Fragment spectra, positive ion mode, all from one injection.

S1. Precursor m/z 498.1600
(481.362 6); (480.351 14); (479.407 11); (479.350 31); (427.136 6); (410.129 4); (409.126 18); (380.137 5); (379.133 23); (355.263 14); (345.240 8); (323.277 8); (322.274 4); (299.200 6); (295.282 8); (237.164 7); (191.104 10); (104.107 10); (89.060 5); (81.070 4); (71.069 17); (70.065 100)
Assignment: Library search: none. No formula scored well. Fragments with one fitting formula: 104.107 C5H14NO+, 70.065 C4H8N+. Possible markers: 70.065 (proline immonium). Eluted at 5.5 min.

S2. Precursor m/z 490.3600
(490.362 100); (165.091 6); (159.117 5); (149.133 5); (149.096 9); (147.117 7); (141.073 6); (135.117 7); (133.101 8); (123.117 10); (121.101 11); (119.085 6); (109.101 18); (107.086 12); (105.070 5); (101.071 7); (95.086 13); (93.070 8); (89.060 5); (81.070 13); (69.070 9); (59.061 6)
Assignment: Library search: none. No formula scored well. Fragments with one fitting formula: 159.117 C12H15+, 149.133 C11H17+, 147.117 C11H15+, 135.117 C10H15+, 133.101 C10H13+, 123.117 C9H15+, 119.085 C9H11+, 109.101 C8H13+, 107.086 C8H11+, 105.070 C8H9+, 101.071 C4H9N2O+, 95.086 C7H11+, 93.070 C7H9+, 89.060 C4H9O2+, 81.070 C6H9+, 69.070 C5H9+, 59.061 C2H7N2+. Possible markers: 89.060 (polyethylene glycol unit). Eluted at 5.5 min.

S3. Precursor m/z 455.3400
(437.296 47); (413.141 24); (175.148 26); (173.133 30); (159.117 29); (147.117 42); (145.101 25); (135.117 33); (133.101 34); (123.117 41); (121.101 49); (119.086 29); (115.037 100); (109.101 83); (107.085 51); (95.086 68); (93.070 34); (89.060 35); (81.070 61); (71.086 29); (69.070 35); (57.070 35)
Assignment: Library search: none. No formula scored well. Fragments with one fitting formula: 173.133 C13H17+, 159.117 C12H15+, 147.117 C11H15+, 145.101 C11H13+, 135.117 C10H15+, 133.101 C10H13+, 123.117 C9H15+, 119.086 C9H11+, 109.101 C8H13+, 107.085 C8H11+, 95.086 C7H11+, 93.070 C7H9+, 89.060 C4H9O2+, 81.070 C6H9+, 71.086 C5H11+, 69.070 C5H9+, 57.070 C4H9+. Possible markers: 89.060 (polyethylene glycol unit). Eluted at 5.5 min.

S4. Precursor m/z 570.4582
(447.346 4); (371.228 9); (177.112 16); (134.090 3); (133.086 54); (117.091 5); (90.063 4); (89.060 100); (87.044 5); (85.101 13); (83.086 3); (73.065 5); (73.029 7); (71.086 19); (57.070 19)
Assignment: [M+NH4]+ of C29H60O9; a weak lead is CCCCCCCCCCCCCOCCOCCOCCOCCOCCOCCOCCOCCO or something close to it. Likely class: Organooxygen compounds. Eluted at 5.6 min.
Annotated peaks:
m/z 57.070 C4H9+
m/z 71.086 C5H11+
m/z 73.029 C3H5O2+
m/z 73.065 C4H9O+
m/z 85.101 C6H13+
m/z 87.044 C4H7O2+
m/z 89.060 C4H9O2+
m/z 117.091 C6H13O2+
m/z 133.086 C6H13O3+
m/z 177.112 C8H17O4+
m/z 371.228 C16H35O9+ (loss of C13H29N)
Chance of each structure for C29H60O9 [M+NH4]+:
CCCCCCCCCCCCCOCCOCCOCCOCCOCCOCCOCCOCCO: 53%
CC(C)CCCCCCCCCCOCCOCCOCCOCCOCCOCCOCCOCCO: 5%
CCCCCCCCCCCC(C)OCCOCCOCCOCCOCCOCCOCCOCCO: 4%
not listed: 38%

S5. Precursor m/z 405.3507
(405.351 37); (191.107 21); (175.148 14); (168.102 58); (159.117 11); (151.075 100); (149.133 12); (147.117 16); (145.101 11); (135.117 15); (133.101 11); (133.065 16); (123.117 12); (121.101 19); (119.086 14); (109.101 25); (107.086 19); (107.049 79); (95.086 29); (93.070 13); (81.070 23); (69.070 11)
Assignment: Composition C30H45+; not identified further. This scan alone may not settle the call. Eluted at 5.5 min.
Annotated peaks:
m/z 69.070 C5H9+
m/z 81.070 C6H9+
m/z 93.070 C7H9+
m/z 95.086 C7H11+
m/z 107.086 C8H11+
m/z 109.101 C8H13+
m/z 119.086 C9H11+
m/z 123.117 C9H15+
m/z 133.101 C10H13+
m/z 135.117 C10H15+
m/z 145.101 C11H13+
m/z 147.117 C11H15+
m/z 149.133 C11H17+
m/z 159.117 C12H15+
m/z 175.148 C13H19+
m/z 405.351 precursor

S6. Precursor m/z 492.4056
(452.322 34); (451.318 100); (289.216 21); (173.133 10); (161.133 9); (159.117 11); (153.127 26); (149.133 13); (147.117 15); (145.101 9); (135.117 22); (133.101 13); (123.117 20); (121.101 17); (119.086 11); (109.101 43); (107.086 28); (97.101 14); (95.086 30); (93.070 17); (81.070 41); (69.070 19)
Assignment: Ion C30H54NO4+, likely [M+NH4]+ of C30H50O4; structure open. Eluted at 5.6 min.
Annotated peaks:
m/z 69.070 C5H9+
m/z 81.070 C6H9+
m/z 93.070 C7H9+
m/z 95.086 C7H11+
m/z 97.101 C7H13+
m/z 107.086 C8H11+
m/z 109.101 C8H13+
m/z 119.086 C9H11+
m/z 123.117 C9H15+
m/z 133.101 C10H13+
m/z 135.117 C10H15+
m/z 145.101 C11H13+
m/z 147.117 C11H15+
m/z 149.133 C11H17+
m/z 153.127 C10H17O+
m/z 159.117 C12H15+
m/z 161.133 C12H17+
m/z 173.133 C13H17+
m/z 289.216 C19H29O2+

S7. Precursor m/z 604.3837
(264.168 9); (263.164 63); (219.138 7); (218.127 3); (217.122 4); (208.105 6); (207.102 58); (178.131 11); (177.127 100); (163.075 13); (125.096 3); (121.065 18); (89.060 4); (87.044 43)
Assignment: [M+NH4]+ of C34H50O8, probably Cc1cc(CCC(=O)OCCOCCOCCOC(=O)CCc2cc(C)c(O)c(C(C)(C)C)c2)cc(C(C)(C)C)c1O. Likely class: Benzene and substituted derivatives. Eluted at 5.5 min.
Annotated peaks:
m/z 87.044 C4H7O2+
m/z 121.065 C8H9O+
m/z 163.075 C10H11O2+
m/z 177.127 C12H17O+ (*Cc1cc(C)c(O)c(C(C)(C)C)c1)
m/z 207.102 C12H15O3+
m/z 219.138 C14H19O2+ (*C(=O)CCc1cc(C)c(O)c(C(C)(C)C)c1)
m/z 263.164 C16H23O3+ (*CCOC(=O)CCc1cc(C)c(O)c(C(C)(C)C)c1)
Chance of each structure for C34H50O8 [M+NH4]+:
Cc1cc(CCC(=O)OCCOCCOCCOC(=O)CCc2cc(C)c(O)c(C(C)(C)C)c2)cc(C(C)(C)C)c1O: 85%
not listed: 15%

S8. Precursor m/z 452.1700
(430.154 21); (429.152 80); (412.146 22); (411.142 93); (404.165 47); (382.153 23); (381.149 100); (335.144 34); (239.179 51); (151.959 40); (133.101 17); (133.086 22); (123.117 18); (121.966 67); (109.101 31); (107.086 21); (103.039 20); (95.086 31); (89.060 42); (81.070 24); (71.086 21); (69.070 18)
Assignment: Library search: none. No formula scored well. Fragments with one fitting formula: 133.101 C10H13+, 123.117 C9H15+, 109.101 C8H13+, 107.086 C8H11+, 103.039 C4H7O3+, 95.086 C7H11+, 89.060 C4H9O2+, 81.070 C6H9+, 71.086 C5H11+, 69.070 C5H9+. Possible markers: 89.060 (polyethylene glycol unit). Eluted at 5.5 min.

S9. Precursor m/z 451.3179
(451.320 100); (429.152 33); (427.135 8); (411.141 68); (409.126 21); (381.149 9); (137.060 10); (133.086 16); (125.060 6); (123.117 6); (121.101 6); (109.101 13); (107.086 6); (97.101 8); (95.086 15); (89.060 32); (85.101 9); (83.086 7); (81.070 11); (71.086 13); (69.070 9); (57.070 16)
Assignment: Tentative composition C30H43O3+. This scan alone may not settle the call. Eluted at 5.5 min.
Annotated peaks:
m/z 57.070 C4H9+
m/z 69.070 C5H9+
m/z 71.086 C5H11+
m/z 81.070 C6H9+
m/z 83.086 C6H11+
m/z 85.101 C6H13+
m/z 95.086 C7H11+
m/z 97.101 C7H13+
m/z 107.086 C8H11+
m/z 109.101 C8H13+
m/z 123.117 C9H15+
m/z 125.060 C7H9O2+
m/z 137.060 C8H9O2+
m/z 451.320 precursor

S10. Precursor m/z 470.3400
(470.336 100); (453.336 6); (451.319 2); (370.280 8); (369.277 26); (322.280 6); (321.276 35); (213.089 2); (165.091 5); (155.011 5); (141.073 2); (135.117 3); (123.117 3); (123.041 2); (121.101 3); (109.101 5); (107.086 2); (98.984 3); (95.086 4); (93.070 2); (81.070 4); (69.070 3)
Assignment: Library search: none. No formula scored well. Fragments with one fitting formula: 135.117 C10H15+, 123.117 C9H15+, 109.101 C8H13+, 107.086 C8H11+, 95.086 C7H11+, 93.070 C7H9+, 81.070 C6H9+, 69.070 C5H9+. Eluted at 5.6 min.

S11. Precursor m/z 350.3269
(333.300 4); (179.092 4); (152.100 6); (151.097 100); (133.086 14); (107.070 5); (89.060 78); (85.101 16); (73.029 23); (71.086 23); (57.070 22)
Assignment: [M+NH4]+ of C19H40O4; a weak lead is 2-[2-(2-tridecoxyethoxy)ethoxy]ethanol, CCCCCCCCCCCCCOCCOCCOCCO or something close to it. Likely class: Organooxygen compounds. Eluted at 5.5 min.
Annotated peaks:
m/z 57.070 C4H9+
m/z 71.086 C5H11+
m/z 73.029 C3H5O2+
m/z 85.101 C6H13+
m/z 107.070 C4H11O3+
m/z 151.097 C6H15O4+ (loss of C13H29N)
m/z 333.300 C19H41O4+ (loss of NH3)
Chance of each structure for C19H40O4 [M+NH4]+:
2-[2-(2-tridecoxyethoxy)ethoxy]ethanol, CCCCCCCCCCCCCOCCOCCOCCO: 58%
2-[2-[2-(11-methyldodecoxy)ethoxy]ethoxy]ethanol, CC(C)CCCCCCCCCCOCCOCCOCCO: 7%
not listed: 35%

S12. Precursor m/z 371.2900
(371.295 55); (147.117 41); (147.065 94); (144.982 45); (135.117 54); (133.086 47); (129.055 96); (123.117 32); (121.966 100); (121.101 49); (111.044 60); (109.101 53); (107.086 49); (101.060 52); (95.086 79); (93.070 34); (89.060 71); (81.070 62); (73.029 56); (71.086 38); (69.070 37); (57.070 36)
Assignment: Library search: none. No formula scored well. Fragments with one fitting formula: 147.117 C11H15+, 135.117 C10H15+, 123.117 C9H15+, 109.101 C8H13+, 107.086 C8H11+, 95.086 C7H11+, 93.070 C7H9+, 89.060 C4H9O2+, 81.070 C6H9+, 73.029 C3H5O2+, 71.086 C5H11+, 69.070 C5H9+, 57.070 C4H9+. Possible markers: 89.060 (polyethylene glycol unit). Eluted at 5.6 min.

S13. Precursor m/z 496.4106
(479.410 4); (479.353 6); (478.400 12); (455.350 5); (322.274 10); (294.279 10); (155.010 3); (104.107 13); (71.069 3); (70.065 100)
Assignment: Tentative composition C28H54N3O4+. Eluted at 5.6 min.
Annotated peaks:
m/z 70.065 C4H8N+
m/z 104.107 C5H14NO+
m/z 294.279 C19H36NO+
m/z 322.274 C20H36NO2+ (loss of C8H18N2O2)
m/z 478.400 C28H52N3O3+ (loss of H2O)

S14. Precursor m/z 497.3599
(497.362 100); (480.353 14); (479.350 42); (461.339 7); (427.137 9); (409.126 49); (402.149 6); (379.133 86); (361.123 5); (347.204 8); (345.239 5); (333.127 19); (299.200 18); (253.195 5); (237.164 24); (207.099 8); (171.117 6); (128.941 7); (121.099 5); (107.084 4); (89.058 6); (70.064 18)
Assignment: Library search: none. No formula scored well. Losses from the precursor: H2O to 479.350. Fragments with one fitting formula: 171.117 C13H15+, 70.064 C4H8N+. Possible markers: 70.064 (proline immonium). Eluted at 5.5 min.

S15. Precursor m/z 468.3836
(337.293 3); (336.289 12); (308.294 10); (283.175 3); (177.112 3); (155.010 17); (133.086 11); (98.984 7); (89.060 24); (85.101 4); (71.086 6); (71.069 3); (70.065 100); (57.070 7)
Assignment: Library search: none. No formula scored well. Fragments with one fitting formula: 89.060 C4H9O2+, 71.086 C5H11+, 70.065 C4H8N+, 57.070 C4H9+. Possible markers: 89.060 (polyethylene glycol unit), 70.065 (proline immonium). Eluted at 5.5 min.

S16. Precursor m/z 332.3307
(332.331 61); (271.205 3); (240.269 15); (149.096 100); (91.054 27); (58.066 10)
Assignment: Likely Benzyl-dimethyl-tetradecylammonium, CCCCCCCCCCCCCC[N+](C)(C)Cc1ccccc1 or a close isomer (C23H42N, [M]+). Eluted at 5.5 min.

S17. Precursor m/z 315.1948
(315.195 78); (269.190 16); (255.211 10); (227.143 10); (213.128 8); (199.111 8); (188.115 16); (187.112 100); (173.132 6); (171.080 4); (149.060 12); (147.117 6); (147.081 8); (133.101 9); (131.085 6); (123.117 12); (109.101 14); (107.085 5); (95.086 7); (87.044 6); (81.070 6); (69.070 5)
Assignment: Composition C20H27O3+; not identified further. This scan alone may not settle the call. Eluted at 5.5 min.
Annotated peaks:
m/z 69.070 C5H9+
m/z 81.070 C6H9+
m/z 87.044 C4H7O2+
m/z 95.086 C7H11+
m/z 107.085 C8H11+
m/z 109.101 C8H13+
m/z 123.117 C9H15+ (loss of C11H12O3)
m/z 131.085 C10H11+ (loss of C10H16O3)
m/z 133.101 C10H13+ (loss of C10H14O3)
m/z 147.081 C10H11O+ (loss of C10H16O2)
m/z 147.117 C11H15+ (loss of C9H12O3)
m/z 149.060 C9H9O2+ (loss of C11H18O)
m/z 171.080 C12H11O+ (loss of C8H16O2)
m/z 173.132 C13H17+ (loss of C7H10O3)
m/z 187.112 C13H15O+ (loss of C7H12O2)
m/z 199.111 C14H15O+ (loss of C6H12O2)
m/z 213.128 C15H17O+ (loss of C5H10O2)
m/z 227.143 C16H19O+ (loss of C4H8O2)
m/z 269.190 C19H25O+ (loss of CH2O2)
m/z 315.195 precursor

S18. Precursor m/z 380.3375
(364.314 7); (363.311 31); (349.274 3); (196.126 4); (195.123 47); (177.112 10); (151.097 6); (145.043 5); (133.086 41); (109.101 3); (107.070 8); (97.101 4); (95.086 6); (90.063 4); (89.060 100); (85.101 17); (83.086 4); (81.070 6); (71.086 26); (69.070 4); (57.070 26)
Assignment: Likely 3,6,9,12-Tetraoxatetracosan-1-ol, CCCCCCCCCCCCOCCOCCOCCOCCO or a close isomer (C20H42O5, [M+NH4]+). Likely class: Organooxygen compounds. Eluted at 5.5 min.
Annotated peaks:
m/z 57.070 C4H9+
m/z 69.070 C5H9+
m/z 71.086 C5H11+
m/z 81.070 C6H9+
m/z 83.086 C6H11+
m/z 85.101 C6H13+
m/z 95.086 C7H11+
m/z 107.070 C4H11O3+
m/z 151.097 C6H15O4+
m/z 195.123 C8H19O5+ (loss of C12H27N)
m/z 363.311 C20H43O5+ (loss of NH3)
Chance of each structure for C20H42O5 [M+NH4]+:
3,6,9,12-Tetraoxatetracosan-1-ol, CCCCCCCCCCCCOCCOCCOCCOCCO: 79%
2-[2-[2-[2-(3-methylundecoxy)ethoxy]ethoxy]ethoxy]ethanol, CCCCCCCCC(C)CCOCCOCCOCCOCCO: 6%
not listed: 15%

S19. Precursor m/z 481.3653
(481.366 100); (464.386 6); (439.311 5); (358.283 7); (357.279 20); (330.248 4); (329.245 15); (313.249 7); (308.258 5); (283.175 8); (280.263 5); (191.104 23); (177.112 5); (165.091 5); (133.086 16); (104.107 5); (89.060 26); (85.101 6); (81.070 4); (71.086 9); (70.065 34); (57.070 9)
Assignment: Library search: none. No formula scored well. Fragments with one fitting formula: 104.107 C5H14NO+, 89.060 C4H9O2+, 85.101 C6H13+, 81.070 C6H9+, 71.086 C5H11+, 70.065 C4H8N+, 57.070 C4H9+. Possible markers: 89.060 (polyethylene glycol unit), 70.065 (proline immonium). Eluted at 5.5 min.

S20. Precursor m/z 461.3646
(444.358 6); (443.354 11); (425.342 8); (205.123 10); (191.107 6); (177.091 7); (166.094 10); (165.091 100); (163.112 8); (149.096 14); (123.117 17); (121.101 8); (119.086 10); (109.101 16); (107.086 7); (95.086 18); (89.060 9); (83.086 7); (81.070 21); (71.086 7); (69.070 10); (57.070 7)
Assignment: Ion C29H49O4+, likely [M+H]+ of C29H48O4; structure open. Eluted at 5.5 min.
Annotated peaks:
m/z 57.070 C4H9+
m/z 69.070 C5H9+
m/z 71.086 C5H11+
m/z 81.070 C6H9+
m/z 83.086 C6H11+
m/z 95.086 C7H11+
m/z 107.086 C8H11+
m/z 109.101 C8H13+
m/z 119.086 C9H11+
m/z 123.117 C9H15+
m/z 149.096 C10H13O+
m/z 163.112 C11H15O+
m/z 165.091 C10H13O2+
m/z 177.091 C11H13O2+
m/z 191.107 C12H15O2+
m/z 205.123 C13H17O2+
m/z 425.342 C29H45O2+ (loss of 2 H2O)
m/z 443.354 C29H47O3+ (loss of H2O)
Chance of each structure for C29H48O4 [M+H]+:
13'-carboxy-alpha-tocopherol, Cc1c(C)c2c(c(C)c1O)CCC(C)(CCCC(C)CCCC(C)CCCC(C)C(=O)O)O2: 30%
not listed: 70%

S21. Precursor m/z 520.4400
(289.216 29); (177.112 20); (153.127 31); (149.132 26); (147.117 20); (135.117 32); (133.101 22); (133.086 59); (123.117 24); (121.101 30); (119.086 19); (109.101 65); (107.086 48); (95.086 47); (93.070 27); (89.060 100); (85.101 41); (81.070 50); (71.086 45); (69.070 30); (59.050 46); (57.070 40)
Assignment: Tentative composition C32H58NO4+. This scan alone may not settle the call. Eluted at 5.6 min.
Annotated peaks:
m/z 57.070 C4H9+
m/z 59.050 C3H7O+
m/z 69.070 C5H9+
m/z 71.086 C5H11+
m/z 81.070 C6H9+
m/z 85.101 C6H13+
m/z 93.070 C7H9+
m/z 95.086 C7H11+
m/z 107.086 C8H11+
m/z 109.101 C8H13+
m/z 119.086 C9H11+
m/z 123.117 C9H15+
m/z 133.101 C10H13+
m/z 135.117 C10H15+
m/z 147.117 C11H15+
m/z 149.132 C11H17+
m/z 153.127 C10H17O+
m/z 289.216 C19H29O2+

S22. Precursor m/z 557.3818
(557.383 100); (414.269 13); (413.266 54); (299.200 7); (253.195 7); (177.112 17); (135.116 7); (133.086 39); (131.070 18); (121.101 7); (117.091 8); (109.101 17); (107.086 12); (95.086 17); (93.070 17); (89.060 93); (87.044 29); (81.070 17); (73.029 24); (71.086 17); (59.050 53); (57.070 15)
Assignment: Ion C32H54NaO6+, likely [M+Na]+ of C32H54O6; structure open. Eluted at 5.5 min.
Annotated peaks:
m/z 57.070 C4H9+
m/z 59.050 C3H7O+
m/z 71.086 C5H11+
m/z 73.029 C3H5O2+
m/z 81.070 C6H9+
m/z 87.044 C4H7O2+
m/z 93.070 C7H9+
m/z 95.086 C7H11+
m/z 107.086 C8H11+
m/z 109.101 C8H13+
m/z 117.091 C6H13O2+
m/z 131.070 C6H11O3+
m/z 135.116 C10H15+
m/z 413.266 C24H38NaO4+ (loss of C8H16O2)
m/z 557.383 precursor
Chance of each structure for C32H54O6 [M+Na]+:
CCCCCCCC(=O)OC1CCC2(C)C(C1)CC(O)C1C2CC(O)C2(C)C(C(C)CCC(=O)O)CCC12: 48%
CCCCCCOC(=O)CCCC(C)(C)c1cc(O)c(C(C)(C)CCCC(=O)OCCCCCC)cc1O: 9%
not listed: 43%

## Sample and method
Species: Rattus norvegicus
Mass spectrometer: Q Exactive
Material: feces
Title: ONR RatStudy
